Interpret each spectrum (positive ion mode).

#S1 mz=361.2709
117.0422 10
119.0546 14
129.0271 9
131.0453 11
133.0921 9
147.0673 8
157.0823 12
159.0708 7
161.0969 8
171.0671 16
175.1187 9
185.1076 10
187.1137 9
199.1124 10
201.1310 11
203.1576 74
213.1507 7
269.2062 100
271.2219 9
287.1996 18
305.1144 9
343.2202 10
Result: Best ion formula, uncertain: C23H37O3+. Some main peaks are unassigned, so the spectrum may be mixed. Elutes at 15.8 min.

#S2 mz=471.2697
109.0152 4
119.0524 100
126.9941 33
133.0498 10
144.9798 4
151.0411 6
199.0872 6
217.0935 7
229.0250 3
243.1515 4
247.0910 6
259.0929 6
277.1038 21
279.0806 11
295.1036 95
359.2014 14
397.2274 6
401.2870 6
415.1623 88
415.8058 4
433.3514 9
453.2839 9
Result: Best ion formula, uncertain: C28H39O6+. This scan alone may not settle the call. Some main peaks are unassigned, so the spectrum may be mixed. Elutes at 14.8 min.

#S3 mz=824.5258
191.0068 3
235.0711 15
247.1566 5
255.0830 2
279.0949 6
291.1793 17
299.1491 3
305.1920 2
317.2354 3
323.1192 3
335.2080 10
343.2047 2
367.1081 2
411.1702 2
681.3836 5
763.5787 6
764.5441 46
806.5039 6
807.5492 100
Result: Best ion formula, uncertain: C41H78NO15+. This scan alone may not settle the call. Some main peaks are unassigned, so the spectrum may be mixed. Elutes at 15.0 min.

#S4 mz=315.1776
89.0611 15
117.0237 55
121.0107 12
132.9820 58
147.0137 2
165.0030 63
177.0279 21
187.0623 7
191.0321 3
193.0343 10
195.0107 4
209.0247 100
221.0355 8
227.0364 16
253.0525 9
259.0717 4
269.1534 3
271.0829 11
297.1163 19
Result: Ion formula C16H27O6+; adduct and structure open. This scan alone may not settle the call. Some main peaks are unassigned, so the spectrum may be mixed. Elutes at 16.2 min.

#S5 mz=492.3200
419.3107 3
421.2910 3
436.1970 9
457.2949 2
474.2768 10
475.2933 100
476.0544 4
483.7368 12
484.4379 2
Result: Precursor loses NH3 to 475.2933. Candidate ion formulas, none certain: C27H46N3O3S+ 0.14; C30H42N3O3+ 0.12. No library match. Elutes at 15.4 min.

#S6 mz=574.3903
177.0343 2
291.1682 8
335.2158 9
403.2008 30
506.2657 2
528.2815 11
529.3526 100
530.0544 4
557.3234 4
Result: Best ion formula, uncertain: C30H56NO9+. This scan alone may not settle the call. Some main peaks are unassigned, so the spectrum may be mixed. Elutes at 16.1 min.

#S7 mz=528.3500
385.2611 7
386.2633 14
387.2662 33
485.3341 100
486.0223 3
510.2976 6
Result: No formula scored well. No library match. Elutes at 15.3 min.

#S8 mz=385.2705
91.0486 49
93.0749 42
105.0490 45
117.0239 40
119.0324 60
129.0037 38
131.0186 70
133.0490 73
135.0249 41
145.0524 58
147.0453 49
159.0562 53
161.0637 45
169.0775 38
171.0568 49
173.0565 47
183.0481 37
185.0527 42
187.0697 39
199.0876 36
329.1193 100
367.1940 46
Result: Best ion formula, uncertain: C25H37O3+. This scan alone may not settle the call. Some main peaks are unassigned, so the spectrum may be mixed. Elutes at 15.3 min.

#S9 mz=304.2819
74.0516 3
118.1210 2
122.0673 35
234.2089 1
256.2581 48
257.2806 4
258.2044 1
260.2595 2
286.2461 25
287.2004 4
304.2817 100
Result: Best ion formula, uncertain: C17H38NO3+. This scan alone may not settle the call. Elutes at 14.8 min.

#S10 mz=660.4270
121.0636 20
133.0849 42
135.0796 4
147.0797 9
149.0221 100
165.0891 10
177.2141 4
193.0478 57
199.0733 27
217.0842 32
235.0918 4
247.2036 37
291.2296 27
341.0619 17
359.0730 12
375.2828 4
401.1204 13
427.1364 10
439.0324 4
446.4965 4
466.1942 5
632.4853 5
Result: By mass alone: 133.0849 C6H13O3+, 121.0636 C8H9O+. Possible markers: 133.0849 (polyethylene glycol unit). No formula scored well. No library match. Elutes at 14.7 min.

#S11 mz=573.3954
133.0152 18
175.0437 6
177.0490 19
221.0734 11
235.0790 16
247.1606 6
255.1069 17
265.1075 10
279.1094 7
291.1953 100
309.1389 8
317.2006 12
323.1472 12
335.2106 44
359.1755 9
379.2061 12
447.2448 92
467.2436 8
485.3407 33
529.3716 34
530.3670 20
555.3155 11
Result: Best ion formula, uncertain: C31H57O9+. This scan alone may not settle the call. Some main peaks are unassigned, so the spectrum may be mixed. Elutes at 14.8 min.

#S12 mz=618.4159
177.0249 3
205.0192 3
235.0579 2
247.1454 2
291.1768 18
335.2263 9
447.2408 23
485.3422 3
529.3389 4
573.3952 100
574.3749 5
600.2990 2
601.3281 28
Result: [M+NH4]+ of C32H56O10; best candidate, uncertain: CCCCCCCCCc1ccc(OCCOCCOCCOCCOCCOCCOCCOCCC(=O)O)cc1. This scan alone may not settle the call. Confidence 0.56. Elutes at 15.9 min.
Peak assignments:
291.1768 C14H27O6+
573.3952 C31H57O9+ loss of CH3NO
Ranked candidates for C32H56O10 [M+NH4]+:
CCCCCCCCCc1ccc(OCCOCCOCCOCCOCCOCCOCCOCCC(=O)O)cc1: 0.56
none of these: 0.44

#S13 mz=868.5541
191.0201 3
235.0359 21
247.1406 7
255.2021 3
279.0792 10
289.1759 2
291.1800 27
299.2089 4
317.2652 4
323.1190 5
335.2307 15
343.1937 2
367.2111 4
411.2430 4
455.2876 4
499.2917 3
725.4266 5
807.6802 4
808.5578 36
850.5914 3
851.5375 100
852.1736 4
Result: Ion formula C43H82NO16+; adduct and structure open. This scan alone may not settle the call. Elutes at 14.9 min.

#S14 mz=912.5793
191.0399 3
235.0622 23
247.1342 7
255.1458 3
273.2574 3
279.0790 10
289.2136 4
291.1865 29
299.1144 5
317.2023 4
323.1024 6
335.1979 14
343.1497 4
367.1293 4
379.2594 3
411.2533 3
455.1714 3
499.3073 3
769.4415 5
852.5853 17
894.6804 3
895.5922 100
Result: Best ion formula, uncertain: C45H86NO17+. This scan alone may not settle the call. Elutes at 14.7 min.

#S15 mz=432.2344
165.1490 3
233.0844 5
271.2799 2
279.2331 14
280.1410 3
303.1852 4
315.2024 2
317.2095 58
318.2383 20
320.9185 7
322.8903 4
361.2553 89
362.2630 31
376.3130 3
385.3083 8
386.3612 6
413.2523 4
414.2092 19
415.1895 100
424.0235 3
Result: Best ion formula, uncertain: C24H34NO6+. This scan alone may not settle the call. Some main peaks are unassigned, so the spectrum may be mixed. Elutes at 15.7 min.

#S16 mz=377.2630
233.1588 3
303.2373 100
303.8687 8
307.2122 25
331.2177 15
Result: Best ion formula, uncertain: C21H38NaO4+. This scan alone may not settle the call. Some main peaks are unassigned, so the spectrum may be mixed. Elutes at 15.0 min.

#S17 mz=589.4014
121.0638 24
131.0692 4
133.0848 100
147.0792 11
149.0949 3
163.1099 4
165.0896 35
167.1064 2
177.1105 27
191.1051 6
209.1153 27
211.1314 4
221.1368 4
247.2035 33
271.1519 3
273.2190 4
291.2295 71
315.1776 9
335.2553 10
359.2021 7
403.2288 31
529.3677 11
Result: Ion C30H57N2O9+, likely [M+NH4]+ of C30H53NO9; structure open. Confidence 0.80. Elutes at 14.7 min.
Peak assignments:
121.0638 C8H9O+
131.0692 C6H11O3+
133.0848 C6H13O3+
147.0792 C10H11O+
165.0896 C10H13O2+
177.1105 C8H17O4+
191.1051 C12H15O2+
209.1153 C12H17O3+
211.1314 C12H19O3+
221.1368 C10H21O5+
247.2035 C17H27O+
273.2190 C19H29O+
291.2295 C19H31O2+
315.1776 C16H27O6+
335.2553 C21H35O3+
359.2021 C18H31O7+
403.2288 C20H35O8+
529.3677 C29H53O8+ loss of CH4N2O
Ranked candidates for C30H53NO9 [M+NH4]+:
CCCCCCCCCc1ccc(OCCOCCOCCOCCOCCOCCOCCOC(N)=O)cc1 (in silico): 0.11
none of these: 0.89

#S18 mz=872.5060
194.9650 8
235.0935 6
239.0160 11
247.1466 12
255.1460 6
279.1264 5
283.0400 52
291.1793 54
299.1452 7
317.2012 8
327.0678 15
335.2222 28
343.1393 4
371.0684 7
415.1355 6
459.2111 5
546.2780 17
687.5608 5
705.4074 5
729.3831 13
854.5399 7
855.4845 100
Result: Best ion formula, uncertain: C48H74NO13+. This scan alone may not settle the call. Confidence 0.68. Elutes at 15.8 min.
Peak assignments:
239.0160 C10H7O7+
247.1466 C19H19+
291.1793 C14H27O6+
327.0678 C14H15O9+
335.2222 C23H29NO+•
415.1355 C22H23O8+
546.2780 C30H42O9+•
855.4845 C48H71O13+ loss of NH3

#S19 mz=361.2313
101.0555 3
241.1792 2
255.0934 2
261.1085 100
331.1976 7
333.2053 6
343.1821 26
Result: Best ion formula, uncertain: C20H34NaO4+. Another ion of the same compound would help confirm this. Confidence 0.73. Elutes at 14.8 min.
Peak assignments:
261.1085 C13H18NaO4+

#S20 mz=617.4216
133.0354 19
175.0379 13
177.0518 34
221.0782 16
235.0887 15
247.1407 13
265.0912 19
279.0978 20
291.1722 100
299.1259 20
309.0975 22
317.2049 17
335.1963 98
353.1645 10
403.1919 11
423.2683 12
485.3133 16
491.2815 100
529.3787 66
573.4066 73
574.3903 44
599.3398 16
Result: Ion formula C33H61O10+; adduct and structure open. This scan alone may not settle the call. Elutes at 14.7 min.

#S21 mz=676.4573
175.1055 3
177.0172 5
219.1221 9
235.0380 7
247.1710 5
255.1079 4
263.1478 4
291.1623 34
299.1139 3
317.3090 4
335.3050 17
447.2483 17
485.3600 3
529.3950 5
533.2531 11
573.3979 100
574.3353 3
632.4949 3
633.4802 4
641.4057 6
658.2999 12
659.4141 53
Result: Ion formula C35H66NO11+; adduct and structure open. This scan alone may not settle the call. Elutes at 16.0 min.

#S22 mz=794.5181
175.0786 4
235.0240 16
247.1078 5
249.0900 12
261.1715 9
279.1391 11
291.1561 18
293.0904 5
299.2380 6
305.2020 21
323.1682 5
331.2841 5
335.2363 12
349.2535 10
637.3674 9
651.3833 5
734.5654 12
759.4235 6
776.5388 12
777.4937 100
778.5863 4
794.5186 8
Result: Ion C40H76NO14+, likely [M+NH4]+ of C40H72O14; structure open. This scan alone may not settle the call. Confidence 0.85. Elutes at 16.2 min.
Peak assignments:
249.0900 C17H13O2+
291.1561 C17H23O4+
323.1682 C14H27O8+
777.4937 C40H73O14+ loss of NH3
794.5186 C40H76NO14+ (precursor)
Ranked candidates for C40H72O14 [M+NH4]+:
CCCCCCCCCc1ccc(OCCOCCOCCOCCOCCOCCOCCOCCOCCOCCOCCOCC(=O)OC)cc1: 0.39
CCCCCCCCCc1ccc(OCCOCCOCCOCCOCCOCCOCCOCCOCCOCCOCCOCCC(=O)O)cc1: 0.11
none of these: 0.50

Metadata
Organism: Homo sapiens
MS platform: LTQ Orbitrap Velos
Preparation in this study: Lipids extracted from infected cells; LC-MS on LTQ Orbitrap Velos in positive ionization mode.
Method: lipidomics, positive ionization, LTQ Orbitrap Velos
Material: cells
Dose: MOI 5
Treatment: mock infection
Strain: 2B4
Time: 72 h post-infection
Dataset: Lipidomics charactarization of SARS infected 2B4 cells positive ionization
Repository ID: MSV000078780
